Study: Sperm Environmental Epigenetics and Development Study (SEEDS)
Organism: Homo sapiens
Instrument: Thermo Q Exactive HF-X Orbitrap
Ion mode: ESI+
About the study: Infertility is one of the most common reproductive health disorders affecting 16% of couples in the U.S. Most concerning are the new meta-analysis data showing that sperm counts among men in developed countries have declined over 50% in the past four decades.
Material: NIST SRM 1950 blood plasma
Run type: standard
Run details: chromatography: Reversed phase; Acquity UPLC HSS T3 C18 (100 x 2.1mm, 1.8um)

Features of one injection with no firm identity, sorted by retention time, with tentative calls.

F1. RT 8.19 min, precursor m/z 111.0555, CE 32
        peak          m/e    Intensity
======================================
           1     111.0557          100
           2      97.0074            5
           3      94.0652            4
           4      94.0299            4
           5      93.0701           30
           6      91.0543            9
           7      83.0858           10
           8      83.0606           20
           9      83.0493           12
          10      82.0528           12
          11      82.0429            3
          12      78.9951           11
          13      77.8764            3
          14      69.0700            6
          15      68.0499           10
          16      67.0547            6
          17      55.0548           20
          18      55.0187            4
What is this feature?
C5H7N2O+; most likely C5H6N2O as [M+H]+. No structure assigned. The spectrum may be mixed.

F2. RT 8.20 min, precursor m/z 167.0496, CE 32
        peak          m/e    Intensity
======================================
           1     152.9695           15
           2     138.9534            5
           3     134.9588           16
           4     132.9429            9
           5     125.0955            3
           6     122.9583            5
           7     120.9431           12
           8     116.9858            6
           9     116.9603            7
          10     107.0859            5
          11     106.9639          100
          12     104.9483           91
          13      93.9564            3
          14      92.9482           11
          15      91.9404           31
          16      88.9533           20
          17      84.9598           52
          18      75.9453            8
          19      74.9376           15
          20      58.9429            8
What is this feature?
Reads as inorganic or metal-containing ion. (p = 0.80) The spectrum may be mixed.

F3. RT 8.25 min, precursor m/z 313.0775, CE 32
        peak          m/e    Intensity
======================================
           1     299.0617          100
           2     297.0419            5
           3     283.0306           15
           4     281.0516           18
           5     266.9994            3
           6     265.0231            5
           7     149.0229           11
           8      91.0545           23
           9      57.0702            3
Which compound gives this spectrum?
Losses from the precursor: CH4O to 281.0516. Fragments with one fitting formula: 91.0545 C7H7+. Commonly read as 91.0545 (benzyl or tropylium), though other structures fit.

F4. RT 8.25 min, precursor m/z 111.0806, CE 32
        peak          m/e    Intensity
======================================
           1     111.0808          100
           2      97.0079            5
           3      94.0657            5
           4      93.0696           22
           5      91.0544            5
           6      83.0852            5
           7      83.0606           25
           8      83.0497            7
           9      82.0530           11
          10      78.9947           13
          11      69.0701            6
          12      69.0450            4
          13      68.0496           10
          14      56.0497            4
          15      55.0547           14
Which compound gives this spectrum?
C7H11O+; most likely C7H10O as [M+H]+. No structure assigned. The spectrum may be mixed.

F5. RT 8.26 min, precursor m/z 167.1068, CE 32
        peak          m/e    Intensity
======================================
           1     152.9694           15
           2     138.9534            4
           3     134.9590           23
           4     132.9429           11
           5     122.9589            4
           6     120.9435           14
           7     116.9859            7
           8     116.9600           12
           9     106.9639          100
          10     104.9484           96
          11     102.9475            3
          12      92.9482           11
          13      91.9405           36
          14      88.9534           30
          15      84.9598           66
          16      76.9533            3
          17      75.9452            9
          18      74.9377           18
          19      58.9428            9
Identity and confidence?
Reads as inorganic or metal-containing ion. (p = 0.80) The spectrum may be mixed.

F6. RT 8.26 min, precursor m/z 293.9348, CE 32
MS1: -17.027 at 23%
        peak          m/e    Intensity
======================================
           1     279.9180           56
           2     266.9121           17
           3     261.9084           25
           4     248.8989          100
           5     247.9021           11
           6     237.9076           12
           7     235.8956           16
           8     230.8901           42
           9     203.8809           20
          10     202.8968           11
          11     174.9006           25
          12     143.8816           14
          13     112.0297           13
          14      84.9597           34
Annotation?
Reads as inorganic or metal-containing ion. (p = 0.80)

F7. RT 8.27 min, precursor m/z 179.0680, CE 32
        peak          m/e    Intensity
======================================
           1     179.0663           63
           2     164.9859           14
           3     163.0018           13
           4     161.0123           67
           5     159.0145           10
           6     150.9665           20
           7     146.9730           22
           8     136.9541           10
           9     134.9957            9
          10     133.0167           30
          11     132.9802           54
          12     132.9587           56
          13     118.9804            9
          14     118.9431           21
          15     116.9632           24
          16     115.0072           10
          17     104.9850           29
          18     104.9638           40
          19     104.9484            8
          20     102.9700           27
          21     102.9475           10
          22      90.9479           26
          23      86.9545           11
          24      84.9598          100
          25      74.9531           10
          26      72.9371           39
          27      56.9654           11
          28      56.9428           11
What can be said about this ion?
No confident match or formula. The spectrum may be mixed.

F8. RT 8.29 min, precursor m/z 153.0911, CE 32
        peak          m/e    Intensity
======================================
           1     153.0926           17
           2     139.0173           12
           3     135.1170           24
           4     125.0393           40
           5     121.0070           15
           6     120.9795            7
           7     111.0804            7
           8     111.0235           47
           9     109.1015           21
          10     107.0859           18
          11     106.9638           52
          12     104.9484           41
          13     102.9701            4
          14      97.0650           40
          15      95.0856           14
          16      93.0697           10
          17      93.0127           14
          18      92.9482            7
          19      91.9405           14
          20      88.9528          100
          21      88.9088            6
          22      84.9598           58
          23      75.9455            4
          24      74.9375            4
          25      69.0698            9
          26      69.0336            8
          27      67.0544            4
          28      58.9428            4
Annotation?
Tentative composition C9H13O2+. Much of the strong signal is not assigned to this ion. The spectrum may be mixed.

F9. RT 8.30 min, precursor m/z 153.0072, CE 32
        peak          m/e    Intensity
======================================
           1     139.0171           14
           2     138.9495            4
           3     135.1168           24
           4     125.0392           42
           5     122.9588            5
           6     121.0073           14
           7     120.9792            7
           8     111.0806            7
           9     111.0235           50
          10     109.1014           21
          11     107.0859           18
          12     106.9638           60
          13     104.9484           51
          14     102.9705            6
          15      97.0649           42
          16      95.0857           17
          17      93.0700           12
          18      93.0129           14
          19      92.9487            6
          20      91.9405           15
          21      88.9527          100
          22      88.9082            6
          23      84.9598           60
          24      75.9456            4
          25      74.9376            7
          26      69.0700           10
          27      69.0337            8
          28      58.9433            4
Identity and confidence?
Unassigned. The spectrum may be mixed.

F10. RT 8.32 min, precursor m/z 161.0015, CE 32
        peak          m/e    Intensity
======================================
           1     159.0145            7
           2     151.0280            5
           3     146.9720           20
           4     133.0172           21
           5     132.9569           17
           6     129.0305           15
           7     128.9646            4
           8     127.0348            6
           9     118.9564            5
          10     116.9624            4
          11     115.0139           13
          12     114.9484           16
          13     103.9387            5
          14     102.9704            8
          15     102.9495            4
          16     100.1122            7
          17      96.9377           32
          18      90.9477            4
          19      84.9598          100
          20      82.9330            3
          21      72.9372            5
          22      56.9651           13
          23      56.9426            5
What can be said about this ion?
Reads as inorganic or metal-containing ion. (p = 0.80) The spectrum may be mixed.

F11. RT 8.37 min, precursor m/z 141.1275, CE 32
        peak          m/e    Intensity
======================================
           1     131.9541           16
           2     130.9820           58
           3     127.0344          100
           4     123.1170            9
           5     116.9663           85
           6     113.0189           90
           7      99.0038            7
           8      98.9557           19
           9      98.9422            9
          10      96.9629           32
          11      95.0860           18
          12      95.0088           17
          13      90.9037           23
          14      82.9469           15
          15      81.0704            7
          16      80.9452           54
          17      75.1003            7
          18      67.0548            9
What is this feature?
Tentative composition C9H17O+. Much of the strong signal is not assigned to this ion. The spectrum may be mixed.

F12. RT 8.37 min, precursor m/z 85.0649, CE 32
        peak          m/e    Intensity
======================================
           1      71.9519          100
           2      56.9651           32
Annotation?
Composition C5H9O+; not identified further. Possibly formed in the source. The spectrum may be mixed.

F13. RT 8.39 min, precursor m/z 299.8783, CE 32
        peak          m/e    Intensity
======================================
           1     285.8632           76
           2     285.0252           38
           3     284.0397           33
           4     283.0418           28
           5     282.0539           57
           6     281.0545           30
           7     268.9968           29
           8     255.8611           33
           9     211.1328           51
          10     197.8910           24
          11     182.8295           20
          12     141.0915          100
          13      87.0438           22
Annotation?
Fragments with one fitting formula: 87.0438 C4H7O2+. The spectrum may be mixed.

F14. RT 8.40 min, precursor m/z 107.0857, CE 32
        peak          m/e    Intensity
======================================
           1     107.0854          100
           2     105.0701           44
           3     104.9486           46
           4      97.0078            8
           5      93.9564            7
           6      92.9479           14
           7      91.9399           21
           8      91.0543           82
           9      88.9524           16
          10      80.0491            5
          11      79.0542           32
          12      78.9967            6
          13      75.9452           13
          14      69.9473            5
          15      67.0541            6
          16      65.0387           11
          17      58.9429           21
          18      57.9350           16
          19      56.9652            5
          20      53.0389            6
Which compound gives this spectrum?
Composition C8H11+; not identified further. The spectrum may be mixed.

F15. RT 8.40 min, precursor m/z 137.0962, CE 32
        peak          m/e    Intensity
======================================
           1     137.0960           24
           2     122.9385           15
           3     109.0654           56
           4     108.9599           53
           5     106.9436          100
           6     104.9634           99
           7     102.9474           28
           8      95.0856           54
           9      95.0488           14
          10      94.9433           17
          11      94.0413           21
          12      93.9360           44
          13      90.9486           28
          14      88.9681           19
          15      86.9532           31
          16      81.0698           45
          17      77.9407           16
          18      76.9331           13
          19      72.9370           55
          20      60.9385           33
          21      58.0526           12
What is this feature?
Tentative composition C9H13O+. Much of the strong signal is not assigned to this ion. The spectrum may be mixed.

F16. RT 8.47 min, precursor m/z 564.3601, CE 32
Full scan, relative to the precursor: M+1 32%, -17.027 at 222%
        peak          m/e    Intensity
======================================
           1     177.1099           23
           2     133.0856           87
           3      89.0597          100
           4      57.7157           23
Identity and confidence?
[M+NH4]+ of C24H50O13: dodecaethylene glycol, OCCOCCOCCOCCOCCOCCOCCOCCOCCOCCOCCOCCO. Likely class: Organooxygen compounds. (p = 0.96).
Annotated peaks: 89.0597: C4H9O2+ (*CCOCCO); 133.0856: C6H13O3+ (*CCOCCOCCO)
Possible structures for C24H50O13 [M+NH4]+ (probability): 0.96 dodecaethylene glycol, OCCOCCOCCOCCOCCOCCOCCOCCOCCOCCOCCOCCO; 0.04 none of these

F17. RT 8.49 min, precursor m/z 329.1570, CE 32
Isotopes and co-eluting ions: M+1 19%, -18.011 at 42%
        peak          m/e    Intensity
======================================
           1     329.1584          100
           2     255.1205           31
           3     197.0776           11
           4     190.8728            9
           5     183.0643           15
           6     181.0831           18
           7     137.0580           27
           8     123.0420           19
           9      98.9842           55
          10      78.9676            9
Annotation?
Tentative formulas, best first: C14H26NaO7+ (score 0.54, explains 67%). The first would be C14H26O7 as [M+Na]+. If C14H26NaO7+: fragment formulas: 255.1205 C11H20NaO5+, 197.0776 C8H14NaO4+, 181.0831 C8H14NaO3+, 137.0580 C6H10NaO2+, 123.0420 C5H8NaO2+.

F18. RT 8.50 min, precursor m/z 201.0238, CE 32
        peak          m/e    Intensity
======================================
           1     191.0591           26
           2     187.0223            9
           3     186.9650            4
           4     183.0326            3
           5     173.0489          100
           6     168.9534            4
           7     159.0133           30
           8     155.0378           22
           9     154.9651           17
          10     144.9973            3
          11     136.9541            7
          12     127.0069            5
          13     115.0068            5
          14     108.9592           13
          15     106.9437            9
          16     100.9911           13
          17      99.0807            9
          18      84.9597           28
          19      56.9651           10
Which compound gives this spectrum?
Losses from the precursor: C2H2O to 159.0133. The spectrum may be mixed.

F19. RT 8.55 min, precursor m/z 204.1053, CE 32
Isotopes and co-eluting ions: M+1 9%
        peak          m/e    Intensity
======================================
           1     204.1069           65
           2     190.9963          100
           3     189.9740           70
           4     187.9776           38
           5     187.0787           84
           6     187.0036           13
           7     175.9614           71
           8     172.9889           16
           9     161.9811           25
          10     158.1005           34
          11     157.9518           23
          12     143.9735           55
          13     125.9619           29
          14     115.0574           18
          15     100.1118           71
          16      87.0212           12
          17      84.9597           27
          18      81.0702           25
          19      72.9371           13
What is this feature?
Tentative composition C9H18NO2S+. This spectrum alone may not be enough to confirm it. Much of the strong signal is not assigned to this ion.
